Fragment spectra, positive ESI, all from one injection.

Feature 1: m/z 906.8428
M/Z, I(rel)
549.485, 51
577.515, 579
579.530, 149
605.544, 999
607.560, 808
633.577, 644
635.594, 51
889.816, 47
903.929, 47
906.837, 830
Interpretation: Ion formula probably C57H110NO6+. What was isolated is the M+2 isotope of that ion. Elutes at 665 s.

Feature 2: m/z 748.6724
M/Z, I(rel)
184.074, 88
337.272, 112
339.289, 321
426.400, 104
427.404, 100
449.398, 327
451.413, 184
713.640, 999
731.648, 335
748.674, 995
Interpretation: Precursor loses NH3 to 731.648, H2O + NH3 to 713.640. No confident formula. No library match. Elutes at 567 s.

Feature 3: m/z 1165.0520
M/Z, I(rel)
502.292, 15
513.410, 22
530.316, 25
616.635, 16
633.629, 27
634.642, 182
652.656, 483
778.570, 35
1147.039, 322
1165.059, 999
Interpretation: Ion formula probably C72H140NO9+. What was isolated is the M+2 isotope of that ion. Elutes at 663 s.

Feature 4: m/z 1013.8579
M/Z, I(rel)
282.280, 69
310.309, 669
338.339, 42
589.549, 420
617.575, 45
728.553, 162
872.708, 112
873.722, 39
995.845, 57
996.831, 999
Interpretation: Ion formula probably C59H118N2O8P+. Elutes at 553 s.
Annotated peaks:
- m/z 282.280 C18H36NO+
- m/z 310.309 C20H40NO+
- m/z 872.708 C50H99NO8P+ (loss of C9H19N)
- m/z 995.845 C59H116N2O7P+ (loss of H2O)
- m/z 996.831 C59H115NO8P+ (loss of NH3)
Possible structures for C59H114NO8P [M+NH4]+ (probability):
- CCCCCCCCC=CCCCCCCCCOCC(COP(=O)(O)OCCNC(=O)CCCCCCCCCCCCCCCCC)OC(=O)CCCCCCCC=CCCCCCCCC 0.15
- not listed 0.85

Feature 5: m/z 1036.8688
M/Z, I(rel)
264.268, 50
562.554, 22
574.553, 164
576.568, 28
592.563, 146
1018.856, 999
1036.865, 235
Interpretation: Ion C62H118NO10+, likely [M+H]+ of C62H117NO10; structure open. Elutes at 571 s.

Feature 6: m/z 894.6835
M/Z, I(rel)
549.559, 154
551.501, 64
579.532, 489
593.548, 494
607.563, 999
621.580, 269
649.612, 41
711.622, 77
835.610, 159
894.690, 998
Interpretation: Probably PC 42:1, C50H98NO8P, as [M+Na]+. Elutes at 669 s.
Annotated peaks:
- m/z 549.559 C37H73O2+
- m/z 894.690 C50H98NNaO8P+ precursor

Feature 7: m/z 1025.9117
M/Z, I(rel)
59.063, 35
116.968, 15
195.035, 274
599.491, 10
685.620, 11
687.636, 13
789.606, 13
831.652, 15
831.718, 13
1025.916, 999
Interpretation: Ion formula probably C65H121N2O6+. Another ion of the same compound would help confirm this. Elutes at 673 s.

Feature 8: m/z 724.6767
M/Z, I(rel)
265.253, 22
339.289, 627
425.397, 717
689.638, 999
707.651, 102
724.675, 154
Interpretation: Composition C45H90NO5+; not identified further. Elutes at 580 s.
Annotated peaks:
- m/z 339.289 C21H39O3+
- m/z 425.397 C27H53O3+
- m/z 707.651 C45H87O5+ (loss of NH3)
- m/z 724.675 C45H90NO5+ precursor

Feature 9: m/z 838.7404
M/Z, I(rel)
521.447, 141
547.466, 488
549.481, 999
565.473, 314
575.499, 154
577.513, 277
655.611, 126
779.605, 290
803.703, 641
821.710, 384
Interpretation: Ion formula probably C51H100NO7+. Elutes at 537 s.

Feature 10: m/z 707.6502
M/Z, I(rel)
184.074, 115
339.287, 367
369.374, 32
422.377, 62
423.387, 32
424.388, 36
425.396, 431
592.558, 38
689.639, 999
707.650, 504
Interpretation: Composition C45H87O5+; not identified further. Another ion of the same compound would help confirm this. Elutes at 582 s.

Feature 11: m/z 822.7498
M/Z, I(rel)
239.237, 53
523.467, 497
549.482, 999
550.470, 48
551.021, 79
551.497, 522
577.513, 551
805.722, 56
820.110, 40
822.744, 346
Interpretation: Ion formula probably C51H100NO6+. This spectrum alone may not be enough to confirm it. Much of the strong signal is not assigned to this ion. Elutes at 619 s.

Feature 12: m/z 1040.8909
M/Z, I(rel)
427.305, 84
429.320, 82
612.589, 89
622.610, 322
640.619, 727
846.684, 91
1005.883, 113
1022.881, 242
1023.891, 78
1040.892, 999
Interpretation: Tentatively CCCCCCCCCCCC=CC(O)C(COC1OC(CO)C(O)C(O)C1OC(=O)CCCCCCCCCCCCCCCCCCCCCCCCC)NC(=O)C(O)CCCCCCCCCCCC or a related isomer (C62H119NO10, [M+H]+). What was isolated is the M+2 isotope of that ion. Elutes at 591 s.

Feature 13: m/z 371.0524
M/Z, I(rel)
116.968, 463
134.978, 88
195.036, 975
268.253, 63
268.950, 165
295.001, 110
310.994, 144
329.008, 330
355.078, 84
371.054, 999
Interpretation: Likely metal adduct ion. Elutes at 572 s.

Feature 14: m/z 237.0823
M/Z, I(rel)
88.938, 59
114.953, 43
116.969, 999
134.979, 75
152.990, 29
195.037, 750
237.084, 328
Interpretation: Likely calcium adduct ion: CaC8H21O3S+. Elutes at 572 s.

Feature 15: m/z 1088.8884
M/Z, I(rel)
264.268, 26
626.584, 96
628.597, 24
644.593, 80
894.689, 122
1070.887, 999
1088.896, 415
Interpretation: Ion formula probably C66H122NO10+. Elutes at 576 s.

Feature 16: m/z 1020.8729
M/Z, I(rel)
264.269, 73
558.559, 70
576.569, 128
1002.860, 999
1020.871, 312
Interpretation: Ion formula probably C62H118NO9+. Another ion of the same compound would help confirm this. Elutes at 578 s.

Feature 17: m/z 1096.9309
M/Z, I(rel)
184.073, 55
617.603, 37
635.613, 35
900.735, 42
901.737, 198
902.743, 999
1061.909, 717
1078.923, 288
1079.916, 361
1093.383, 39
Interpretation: Ion formula probably C65H126NO11+. Another ion of the same compound would help confirm this. Elutes at 599 s.
Annotated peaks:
- m/z 901.737 C52H101O11+ (loss of C13H25N)
- m/z 1078.923 C65H124NO10+ (loss of H2O)
- m/z 1079.916 C65H123O11+ (loss of NH3)

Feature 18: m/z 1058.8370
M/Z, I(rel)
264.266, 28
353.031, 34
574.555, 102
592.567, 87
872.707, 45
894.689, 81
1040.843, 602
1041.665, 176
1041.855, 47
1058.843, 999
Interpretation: Probably Hex2Cer 48:1;O2, C60H115NO13, as [M+H]+. Elutes at 561 s.
Annotated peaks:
- m/z 592.567 C38H74NO3+
- m/z 894.689 C48H96NO13+ (loss of C12H20)
- m/z 1040.843 C60H114NO12+ (loss of H2O)
- m/z 1058.843 C60H116NO13+ precursor

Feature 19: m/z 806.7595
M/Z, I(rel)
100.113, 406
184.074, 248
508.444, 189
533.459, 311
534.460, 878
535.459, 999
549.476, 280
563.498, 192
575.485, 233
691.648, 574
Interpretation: Ion formula probably C51H100NO5+. Elutes at 583 s.

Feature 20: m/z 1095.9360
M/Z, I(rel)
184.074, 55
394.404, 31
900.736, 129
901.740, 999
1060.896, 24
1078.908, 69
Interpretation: Ion formula probably C65H128N2O8P+. Elutes at 587 s.
Annotated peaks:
- m/z 184.074 C5H15NO4P+
- m/z 900.736 C52H103NO8P+ (loss of C13H25N)
- m/z 901.740 C51H102N2O8P+ (loss of C14H26)
- m/z 1078.908 C65H125NO8P+ (loss of NH3)

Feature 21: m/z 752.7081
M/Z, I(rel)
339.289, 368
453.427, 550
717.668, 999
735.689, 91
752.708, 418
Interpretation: Composition C47H94NO5+; not identified further. Elutes at 603 s.

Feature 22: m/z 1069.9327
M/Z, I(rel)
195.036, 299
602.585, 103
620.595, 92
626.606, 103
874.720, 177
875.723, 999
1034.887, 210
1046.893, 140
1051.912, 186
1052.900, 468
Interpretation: Ion formula probably C63H125N2O10+. Another ion of the same compound would help confirm this. Elutes at 586 s.
Annotated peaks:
- m/z 602.585 C40H76NO2+
- m/z 620.595 C40H78NO3+
- m/z 626.606 C39H80NO4+
- m/z 875.723 C49H99N2O10+ (loss of C14H26)
- m/z 1052.900 C63H122NO10+ (loss of NH3)

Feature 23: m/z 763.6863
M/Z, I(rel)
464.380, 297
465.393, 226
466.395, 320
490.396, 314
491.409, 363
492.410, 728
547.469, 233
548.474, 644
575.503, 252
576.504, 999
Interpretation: Ion formula probably C47H91N2O5+. Another ion of the same compound would help confirm this. Elutes at 565 s.

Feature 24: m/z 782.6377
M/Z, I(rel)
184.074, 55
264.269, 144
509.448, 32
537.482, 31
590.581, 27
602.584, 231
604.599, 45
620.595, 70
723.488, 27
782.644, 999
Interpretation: Tentatively the lipid HexCer 40:2;O2 (C46H87NO8, [M+H]+). Elutes at 603 s.
Annotated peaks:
- m/z 264.269 C18H34N+
- m/z 602.584 C40H76NO2+ (loss of C6H12O6)
- m/z 604.599 C40H78NO2+ (loss of C6H10O6)
- m/z 620.595 C40H78NO3+ (loss of C6H10O5)
- m/z 782.644 C46H88NO8+ precursor

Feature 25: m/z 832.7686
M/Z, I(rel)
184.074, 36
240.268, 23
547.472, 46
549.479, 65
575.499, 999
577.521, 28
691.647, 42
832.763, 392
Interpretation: Ion formula probably C53H102NO5+. Elutes at 646 s.

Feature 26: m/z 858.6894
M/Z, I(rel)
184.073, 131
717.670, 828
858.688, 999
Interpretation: Ion formula probably C49H97NO8P+. Likely class: Glycerophospholipids. Elutes at 565 s.
Annotated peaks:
- m/z 184.073 C5H15NO4P+
- m/z 858.688 C49H97NO8P+ precursor

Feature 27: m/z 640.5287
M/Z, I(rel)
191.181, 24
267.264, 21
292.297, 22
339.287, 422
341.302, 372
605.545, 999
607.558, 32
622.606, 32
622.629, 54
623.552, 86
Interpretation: Likely inorganic or metal-containing ion. Elutes at 537 s.

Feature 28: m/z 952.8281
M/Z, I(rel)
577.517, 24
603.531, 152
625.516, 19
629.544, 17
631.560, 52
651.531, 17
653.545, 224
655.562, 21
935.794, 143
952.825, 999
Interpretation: Composition C61H110NO6+; not identified further. Elutes at 638 s.

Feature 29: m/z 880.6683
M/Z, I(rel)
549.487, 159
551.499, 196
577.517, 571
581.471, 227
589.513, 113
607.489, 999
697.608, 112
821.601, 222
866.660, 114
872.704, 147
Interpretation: Ion formula probably C49H96NNaO8P+. Another ion of the same compound would help confirm this. Elutes at 568 s.
Annotated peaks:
- m/z 821.601 C46H87NaO8P+ (loss of C3H9N)
- m/z 866.660 C48H94NNaO8P+ (loss of CH2)

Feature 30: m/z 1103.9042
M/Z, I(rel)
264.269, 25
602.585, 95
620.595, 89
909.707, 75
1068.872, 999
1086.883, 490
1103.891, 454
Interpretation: Tentatively the lipid PC 58:6 (C66H120NO8P, [M+NH4]+). Elutes at 579 s.
Annotated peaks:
- m/z 909.707 C52H98N2O8P+ (loss of C14H26)
- m/z 1068.872 C66H119NO7P+ (loss of H2O + NH3)
- m/z 1086.883 C66H121NO8P+ (loss of NH3)

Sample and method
Sample origin: Mus musculus
Sample metadata: material: sciatic nerve; time: 36 weeks of age; genotype: wild type; method: QTOF positive mode; treatment: control diet; strain: BL6 (C57BL/6J)
Project: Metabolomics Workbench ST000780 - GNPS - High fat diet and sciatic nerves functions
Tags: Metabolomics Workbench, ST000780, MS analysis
